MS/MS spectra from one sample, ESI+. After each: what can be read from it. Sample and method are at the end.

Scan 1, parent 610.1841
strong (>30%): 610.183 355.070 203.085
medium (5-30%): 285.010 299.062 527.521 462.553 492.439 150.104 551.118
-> Likely siloxane background ion. Estimated probability 0.95. tR 25.4 min. CE 21.

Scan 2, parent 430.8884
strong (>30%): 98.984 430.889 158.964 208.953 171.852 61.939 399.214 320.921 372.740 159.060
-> Likely inorganic or metal-containing ion. Estimated probability 0.65. The spectrum may be mixed. tR 25.4 min. CE 21.

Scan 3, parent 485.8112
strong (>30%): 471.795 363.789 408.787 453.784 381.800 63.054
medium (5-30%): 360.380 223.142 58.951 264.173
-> Likely inorganic or metal-containing ion. This scan alone may not settle the call. Estimated probability 0.78. tR 25.4 min. CE 21.

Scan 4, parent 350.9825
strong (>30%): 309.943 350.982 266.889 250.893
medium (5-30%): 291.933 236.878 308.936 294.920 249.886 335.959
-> Likely inorganic or metal-containing ion. Estimated probability 0.80. tR 25.4 min. CE 21.

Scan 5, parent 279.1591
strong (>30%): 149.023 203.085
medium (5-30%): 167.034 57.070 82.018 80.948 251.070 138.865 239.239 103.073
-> Likely formula C16H22O4 ([M+H]+, ion C16H23O4+). Class: Benzene and substituted derivatives. This scan alone may not settle the call. Estimated probability 0.89. tR 25.4 min. CE 21.
Possible structures for C16H22O4 [M+H]+ (probability): 0.17 Diisobutyl phthalate, CC(C)COC(=O)c1ccccc1C(=O)OCC(C)C; 0.04 Octyl hydrogen phthalate, CCCCCCCCOC(=O)c1ccccc1C(=O)O; 0.03 Dibutyl phthalate, CCCCOC(=O)c1ccccc1C(=O)OCCCC; 0.76 none of these
Fragment ions: 167.034 C8H7O4+ (C8H16 lost); 149.023 C8H5O3+ (C8H18O lost); 57.070 C4H9+

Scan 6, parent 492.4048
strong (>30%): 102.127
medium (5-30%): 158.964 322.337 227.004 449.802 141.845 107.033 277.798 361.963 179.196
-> Best ion formula, uncertain: C30H54NO4+. Much of the strong signal is not assigned to this ion. tR 25.4 min. CE 21.

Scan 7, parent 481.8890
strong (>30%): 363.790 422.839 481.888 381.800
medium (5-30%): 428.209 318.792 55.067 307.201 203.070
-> Likely inorganic or metal-containing ion. Estimated probability 0.80. tR 25.4 min. CE 21.

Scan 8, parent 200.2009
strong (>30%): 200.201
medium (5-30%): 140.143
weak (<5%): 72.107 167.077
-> Likely formula C12H25NO ([M+H]+, ion C12H26NO+). Estimated probability 0.81. tR 25.4 min. CE 21.
Fragment ions: 200.201 C12H26NO+ precursor; 140.143 C9H18N+ (C3H8O lost)

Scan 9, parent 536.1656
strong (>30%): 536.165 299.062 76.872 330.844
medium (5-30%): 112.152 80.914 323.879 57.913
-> Likely siloxane background ion. This scan alone may not settle the call. Estimated probability 0.93. tR 25.4 min. CE 21.

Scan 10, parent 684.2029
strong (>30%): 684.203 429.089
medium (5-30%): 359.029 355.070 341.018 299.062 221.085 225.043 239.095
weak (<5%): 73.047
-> Likely siloxane background ion. Estimated probability 0.95. tR 25.4 min. CE 21.

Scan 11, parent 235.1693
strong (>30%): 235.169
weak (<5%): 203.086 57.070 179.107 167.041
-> Composition C15H23O2+; not identified further. tR 25.4 min. CE 21.

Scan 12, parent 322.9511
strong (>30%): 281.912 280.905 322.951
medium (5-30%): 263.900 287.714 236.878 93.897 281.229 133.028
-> Likely inorganic or metal-containing ion. Estimated probability 0.65. tR 25.4 min. CE 21.

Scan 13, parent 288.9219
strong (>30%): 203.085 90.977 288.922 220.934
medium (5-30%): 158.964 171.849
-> Likely inorganic or metal-containing ion. Estimated probability 0.80. The spectrum may be mixed. tR 25.4 min. CE 21.

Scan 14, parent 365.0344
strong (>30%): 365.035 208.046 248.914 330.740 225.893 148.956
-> Likely inorganic or metal-containing ion. Estimated probability 0.65. tR 25.4 min. CE 21.

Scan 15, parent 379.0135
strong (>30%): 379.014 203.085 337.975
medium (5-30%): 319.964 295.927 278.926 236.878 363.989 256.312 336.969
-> Likely inorganic or metal-containing ion. Estimated probability 0.80. tR 25.4 min. CE 21.

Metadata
Organism or sample type: Homo sapiens; human cytomegalovirus
Instrument: Thermo Orbitrap Exploris 240
Method: positive mode, reversed phase C18
Strain: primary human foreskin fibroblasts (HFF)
Material: cultured primary fibroblast cells
Time: 72 hours post infection
Treatment: HCMV infection with vehicle (water)
Sample: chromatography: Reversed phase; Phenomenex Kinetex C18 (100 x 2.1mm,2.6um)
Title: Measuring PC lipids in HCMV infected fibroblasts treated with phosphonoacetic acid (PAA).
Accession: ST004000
